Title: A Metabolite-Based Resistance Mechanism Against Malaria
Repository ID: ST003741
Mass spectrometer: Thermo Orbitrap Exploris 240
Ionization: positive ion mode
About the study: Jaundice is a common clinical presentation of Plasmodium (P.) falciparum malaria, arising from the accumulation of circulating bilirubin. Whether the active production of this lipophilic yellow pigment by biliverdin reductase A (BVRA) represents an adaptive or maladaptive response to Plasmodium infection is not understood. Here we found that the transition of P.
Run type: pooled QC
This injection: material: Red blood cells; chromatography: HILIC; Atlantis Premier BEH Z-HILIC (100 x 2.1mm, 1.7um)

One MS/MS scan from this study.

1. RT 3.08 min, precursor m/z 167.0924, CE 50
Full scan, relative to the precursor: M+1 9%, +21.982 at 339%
[66.0417,54%]; [81.0450,100%] [C4H5N2+]; [139.0975,49%] [C6H11N4+]; [167.0919,100%] [C7H11N4O+ precursor]
Assignment: Ion C7H11N4O+, likely [M+H]+ of C7H10N4O; structure open.
Structure candidates for C7H10N4O [M+H]+, most likely first: 4-amino-5-formamidomethyl-2-methylpyrimidine, Cc1ncc(CNC=O)c(N)n1 23% | Cc1cnc(CNC=O)nc1N (in silico) 11% | Nc1c2c(nn1C=O)CNCC2 5% | none of these 61%
